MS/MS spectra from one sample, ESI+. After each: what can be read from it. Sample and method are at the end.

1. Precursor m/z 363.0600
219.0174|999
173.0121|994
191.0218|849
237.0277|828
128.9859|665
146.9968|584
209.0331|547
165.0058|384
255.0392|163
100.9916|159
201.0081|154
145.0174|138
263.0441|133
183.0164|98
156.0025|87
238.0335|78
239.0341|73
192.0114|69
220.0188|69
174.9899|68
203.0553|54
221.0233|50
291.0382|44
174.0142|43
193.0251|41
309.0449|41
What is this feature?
Reads as metal adduct ion. Estimated probability 0.80. Eluted at 0.8 min.

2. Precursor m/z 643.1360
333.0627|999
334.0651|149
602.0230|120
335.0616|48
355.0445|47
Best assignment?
Ion formula probably C24H28N8NaO8S2+. Estimated probability 0.79. Eluted at 4.5 min.

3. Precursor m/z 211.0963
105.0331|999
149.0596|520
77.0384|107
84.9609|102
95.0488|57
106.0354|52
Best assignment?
Likely 2-(2-Hydroxyethoxy)ethyl benzoate, O=C(OCCOCCO)c1ccccc1 (C11H14O4, [M+H]+). Estimated probability 0.80. Eluted at 4.4 min.
Ranked candidates for C11H14O4 [M+H]+: 2-(2-Hydroxyethoxy)ethyl benzoate, O=C(OCCOCCO)c1ccccc1, p=0.80; something else, p=0.20
Fragment ions: 149.0596: C9H9O2+ (piece *CCOC(=O)c1ccccc1); 105.0331: C7H5O+ benzoyl; 95.0488: C6H7O+; 77.0384: C6H5+ phenyl

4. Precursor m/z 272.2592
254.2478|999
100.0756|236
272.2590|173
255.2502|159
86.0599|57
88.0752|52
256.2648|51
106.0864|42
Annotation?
Ion C16H34NO2+, likely [M+H]+ of C16H33NO2; structure open. Estimated probability 0.80. Eluted at 6.0 min.
Ranked candidates for C16H33NO2 [M+H]+: CCCCCCCCCCCCN1CCOC(O)C1 (in silico), p=0.11; something else, p=0.89
Fragment ions: 272.2590: precursor; 254.2478: C16H32NO+ loss of H2O; 106.0864: C4H12NO2+; 100.0756: C5H10NO+; 88.0752: C4H10NO+; 86.0599: C4H8NO+

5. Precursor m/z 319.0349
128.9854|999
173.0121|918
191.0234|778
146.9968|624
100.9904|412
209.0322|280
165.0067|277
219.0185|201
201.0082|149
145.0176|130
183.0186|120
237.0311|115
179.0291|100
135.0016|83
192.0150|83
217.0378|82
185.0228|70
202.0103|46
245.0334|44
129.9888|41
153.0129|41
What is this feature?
Ranked ion formulas (unconfirmed): C9H11N4O7S+ 0.10. Eluted at 3.3 min.

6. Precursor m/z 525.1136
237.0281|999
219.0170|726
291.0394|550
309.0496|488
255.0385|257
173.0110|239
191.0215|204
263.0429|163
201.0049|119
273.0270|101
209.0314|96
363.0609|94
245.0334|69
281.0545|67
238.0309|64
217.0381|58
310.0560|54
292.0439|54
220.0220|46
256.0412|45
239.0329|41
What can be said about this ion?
No confident match or formula. Eluted at 0.8 min.

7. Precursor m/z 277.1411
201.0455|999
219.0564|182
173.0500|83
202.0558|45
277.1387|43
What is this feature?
The ion is C14H22NaO4+. Another ion of the same compound would help confirm this. Much of the strong signal is not assigned to this ion. Eluted at 5.7 min.

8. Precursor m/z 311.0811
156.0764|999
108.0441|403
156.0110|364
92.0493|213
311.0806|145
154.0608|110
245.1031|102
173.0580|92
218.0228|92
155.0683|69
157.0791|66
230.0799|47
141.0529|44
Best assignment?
Likely Sulfadimethoxine, COc1cc(NS(=O)(=O)c2ccc(N)cc2)nc(OC)n1 (C12H14N4O4S, [M+H]+). Class: Benzene and substituted derivatives. Estimated probability 0.79. Eluted at 4.5 min.
Ranked candidates for C12H14N4O4S [M+H]+: Sulfadimethoxine, COc1cc(NS(=O)(=O)c2ccc(N)cc2)nc(OC)n1, p=0.79; sulphamoprine, COc1cc(OC)nc(NS(=O)(=O)c2ccc(N)cc2)n1, p=0.09; Sulfadoxine, COc1ncnc(NS(=O)(=O)c2ccc(N)cc2)c1OC, p=0.05; something else, p=0.07
Fragment ions: 311.0806: precursor; 245.1031: C12H13N4O2+ loss of H2O2S; 218.0228: C6H8N3O4S+ (piece *S(=O)(=O)Nc1cc(OC)nc(OC)n1); 156.0764: C6H10N3O2+ (piece *Nc1cc(OC)nc(OC)n1); 156.0110: C6H6NO2S+ (piece *S(=O)(=O)c1ccc(N)cc1); 154.0608: C6H8N3O2+ (piece *Nc1cc(OC)nc(OC)n1); 108.0441: C6H6NO+; 92.0493: C6H6N+ (piece *c1ccc(N)cc1)

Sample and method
Source given for the study: food metagenome
Instrument: maXis
Material: food and beverage
Method: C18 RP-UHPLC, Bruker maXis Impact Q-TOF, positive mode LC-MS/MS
Extract: ethanol
Project: Global Foodomics dataset 3500
MassIVE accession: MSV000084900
